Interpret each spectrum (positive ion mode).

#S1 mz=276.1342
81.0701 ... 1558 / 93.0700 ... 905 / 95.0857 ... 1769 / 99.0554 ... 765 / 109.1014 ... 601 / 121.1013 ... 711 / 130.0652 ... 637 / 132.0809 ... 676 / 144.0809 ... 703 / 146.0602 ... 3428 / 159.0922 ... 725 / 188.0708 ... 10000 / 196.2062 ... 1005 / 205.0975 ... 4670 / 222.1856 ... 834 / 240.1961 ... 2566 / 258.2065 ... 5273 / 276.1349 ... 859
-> [M+H]+ of C14H17N3O3; a weak lead is Alanyl-tryptophan, CC(N)C(=O)NC(Cc1c[nH]c2ccccc12)C(=O)O or something close to it. (p = 0.63). Retention 462 s.
Assigned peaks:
- 81.0701: C6H9+
- 93.0700: C7H9+
- 95.0857: C7H11+
- 99.0554: C4H7N2O+
- 109.1014: C8H13+
- 121.1013: C9H13+
- 130.0652: C9H8N+
- 132.0809: C9H10N+
- 144.0809: C10H10N+
- 146.0602: C9H8NO+
- 159.0922: C10H11N2+
- 188.0708: C11H10NO2+
- 205.0975: C11H13N2O2+
- 276.1349: C14H18N3O3+ (precursor)
Structure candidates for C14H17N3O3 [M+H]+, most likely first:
- Alanyl-tryptophan, CC(N)C(=O)NC(Cc1c[nH]c2ccccc12)C(=O)O: 0.63
- CC(N)C(=O)NC(Cc1cc2ccccc2[nH]1)C(=O)O: 0.04
- something else: 0.33

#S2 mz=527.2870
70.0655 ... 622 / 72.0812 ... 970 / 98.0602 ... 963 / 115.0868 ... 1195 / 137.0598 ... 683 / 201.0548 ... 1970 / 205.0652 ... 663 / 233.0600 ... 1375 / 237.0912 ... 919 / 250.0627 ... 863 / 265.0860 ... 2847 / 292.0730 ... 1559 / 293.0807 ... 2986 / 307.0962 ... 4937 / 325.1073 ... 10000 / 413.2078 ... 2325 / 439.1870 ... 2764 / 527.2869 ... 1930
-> Tentative composition C28H39N4O6+. A better scan would help confirm this. (p = 0.68). Retention 461 s.
Assigned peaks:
- 70.0655: C4H8N+
- 72.0812: C4H10N+
- 98.0602: C5H8NO+
- 115.0868: C5H11N2O+
- 137.0598: C8H9O2+
- 201.0548: C12H9O3+
- 205.0652: C15H9O+
- 233.0600: C16H9O2+
- 237.0912: C16H13O2+
- 265.0860: C17H13O3+
- 292.0730: C18H12O4+•
- 293.0807: C18H13O4+
- 307.0962: C19H15O4+
- 325.1073: C19H17O5+
- 413.2078: C23H29N2O5+
- 439.1870: C24H27N2O6+
- 527.2869: C28H39N4O6+ (precursor)
Structure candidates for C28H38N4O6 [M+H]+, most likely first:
- O=C(C=Cc1ccc(O)c(O)c1)NCCCNCCCCNCCCNC(=O)C=Cc1ccc(O)c(O)c1: 0.39
- NCCCNCCCCN(CCCNC(=O)C=Cc1ccc(O)c(O)c1)C(=O)C=Cc1ccc(O)c(O)c1: 0.03
- something else: 0.58

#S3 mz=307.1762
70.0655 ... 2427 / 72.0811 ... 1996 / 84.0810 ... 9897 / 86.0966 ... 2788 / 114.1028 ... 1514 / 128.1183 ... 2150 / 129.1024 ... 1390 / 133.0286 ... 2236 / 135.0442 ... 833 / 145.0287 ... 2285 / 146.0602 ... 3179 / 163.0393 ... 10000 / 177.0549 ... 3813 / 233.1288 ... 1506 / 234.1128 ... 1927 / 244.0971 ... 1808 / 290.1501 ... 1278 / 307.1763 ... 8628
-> [M+H]+ of C15H22N4O3; a weak lead is Feruloyl agmatine, COc1cc(C=CC(=O)NCCCCNC(=N)N)ccc1O or something close to it. (p = 0.67). Retention 461 s.
Assigned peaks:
- 70.0655: C4H8N+
- 72.0811: C4H10N+
- 84.0810: C5H10N+
- 86.0966: C5H12N+
- 114.1028: C5H12N3+
- 128.1183: C6H14N3+
- 129.1024: C6H13N2O+
- 133.0286: C8H5O2+
- 135.0442: C8H7O2+
- 145.0287: C9H5O2+
- 146.0602: C9H8NO+
- 163.0393: C9H7O3+
- 177.0549: C10H9O3+
- 233.1288: C13H17N2O2+
- 234.1128: C13H16NO3+
- 290.1501: C15H20N3O3+
- 307.1763: C15H23N4O3+ (precursor)
Structure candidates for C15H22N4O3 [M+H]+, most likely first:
- Feruloyl agmatine, COc1cc(C=CC(=O)NCCCCNC(=N)N)ccc1O: 0.25
- something else: 0.75

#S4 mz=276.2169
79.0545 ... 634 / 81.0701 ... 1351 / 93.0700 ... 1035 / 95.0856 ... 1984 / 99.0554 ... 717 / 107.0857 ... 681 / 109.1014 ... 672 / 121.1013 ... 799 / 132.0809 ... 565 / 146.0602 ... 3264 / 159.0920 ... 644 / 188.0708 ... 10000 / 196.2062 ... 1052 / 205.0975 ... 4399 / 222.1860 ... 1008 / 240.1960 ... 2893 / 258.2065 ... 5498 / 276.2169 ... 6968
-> C14H30NO4+; most likely C14H29NO4 as [M+H]+. No structure assigned. Retention 462 s.

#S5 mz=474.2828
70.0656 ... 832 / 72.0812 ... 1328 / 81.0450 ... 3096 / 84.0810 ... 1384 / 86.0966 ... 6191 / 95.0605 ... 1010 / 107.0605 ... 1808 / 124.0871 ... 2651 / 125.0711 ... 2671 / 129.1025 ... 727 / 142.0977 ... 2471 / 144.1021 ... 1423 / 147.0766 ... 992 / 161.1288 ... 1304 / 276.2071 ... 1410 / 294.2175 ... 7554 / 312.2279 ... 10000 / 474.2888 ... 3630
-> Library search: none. No confident formula. Fragments with one fitting formula: 161.1288 C7H17N2O2+, 147.0766 C5H11N2O3+, 144.1021 C7H14NO2+, 142.0977 C6H12N3O+, 129.1025 C6H13N2O+, 125.0711 C6H9N2O+, 124.0871 C6H10N3+, 107.0605 C6H7N2+, 95.0605 C5H7N2+, 86.0966 C5H12N+, 84.0810 C5H10N+, 81.0450 C4H5N2+, 72.0812 C4H10N+, 70.0656 C4H8N+. Retention 463 s.

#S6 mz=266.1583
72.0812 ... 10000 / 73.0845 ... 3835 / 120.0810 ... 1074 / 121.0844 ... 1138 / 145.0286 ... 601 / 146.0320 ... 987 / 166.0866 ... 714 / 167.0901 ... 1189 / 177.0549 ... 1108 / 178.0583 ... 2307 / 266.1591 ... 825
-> Likely Valylphenylalanine, CC(C)C(N)C(=O)NC(Cc1ccccc1)C(=O)O or a close isomer (C14H20N2O3, [M+H]+). Likely class: Carboxylic acids and derivatives. What was isolated is the M+1 isotope of that ion. (p = 0.71). Retention 463 s.

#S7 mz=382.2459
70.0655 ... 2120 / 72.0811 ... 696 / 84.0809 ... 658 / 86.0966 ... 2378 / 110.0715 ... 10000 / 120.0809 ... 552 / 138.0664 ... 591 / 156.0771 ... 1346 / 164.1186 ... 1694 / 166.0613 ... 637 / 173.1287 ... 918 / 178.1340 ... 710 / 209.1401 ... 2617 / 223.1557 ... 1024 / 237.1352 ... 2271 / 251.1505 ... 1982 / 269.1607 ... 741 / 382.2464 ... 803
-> [M+H]+ of C18H31N5O4; a weak lead is CCC(C)C(NC(=O)C(Cc1cnc[nH]1)NC(=O)C(N)CC(C)C)C(=O)O or something close to it. A better scan would help confirm this. (p = 0.51). Retention 461 s.
Assigned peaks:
- 70.0655: C4H8N+
- 72.0811: C4H10N+
- 84.0809: C5H10N+
- 86.0966: C5H12N+
- 110.0715: C5H8N3+
- 120.0809: C8H10N+
- 138.0664: C6H8N3O+
- 156.0771: C6H10N3O2+
- 164.1186: C9H14N3+
- 166.0613: C7H8N3O2+
- 173.1287: C8H17N2O2+
- 178.1340: C10H16N3+
- 209.1401: C10H17N4O+
- 223.1557: C11H19N4O+
- 237.1352: C11H17N4O2+
- 251.1505: C12H19N4O2+
- 269.1607: C12H21N4O3+
- 382.2464: C18H32N5O4+ (precursor)

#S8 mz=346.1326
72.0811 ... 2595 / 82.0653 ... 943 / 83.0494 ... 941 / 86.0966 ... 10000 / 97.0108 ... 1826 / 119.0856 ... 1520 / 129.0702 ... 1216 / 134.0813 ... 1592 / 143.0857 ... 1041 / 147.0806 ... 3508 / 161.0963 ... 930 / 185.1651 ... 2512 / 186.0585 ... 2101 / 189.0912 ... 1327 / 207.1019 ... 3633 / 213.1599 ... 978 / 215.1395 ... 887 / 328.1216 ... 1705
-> C15H24NO6S+; most likely C15H23NO6S as [M+H]+. No structure assigned. A better scan would help confirm this. (p = 0.85). Retention 462 s.
Assigned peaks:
- 72.0811: C4H10N+
- 82.0653: C5H8N+
- 83.0494: C5H7O+
- 86.0966: C5H12N+
- 97.0108: C5H5S+
- 119.0856: C9H11+
- 129.0702: C10H9+
- 134.0813: C5H12NO3+
- 143.0857: C11H11+
- 147.0806: C10H11O+
- 161.0963: C11H13O+
- 186.0585: C8H12NO2S+
- 189.0912: C12H13O2+
- 207.1019: C12H15O3+
- 328.1216: C15H22NO5S+

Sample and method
Organism: Solanum lycopersicum
Mass spectrometer: Q Exactive
Preparation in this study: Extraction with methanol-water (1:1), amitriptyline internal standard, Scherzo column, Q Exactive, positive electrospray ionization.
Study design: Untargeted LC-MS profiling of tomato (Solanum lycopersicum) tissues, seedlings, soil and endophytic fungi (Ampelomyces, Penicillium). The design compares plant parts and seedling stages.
Material: Endocarp
Extract: methanol-water (1:1)
Method: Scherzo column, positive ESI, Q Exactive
Data set: Tomato Endophyte Positive Mode
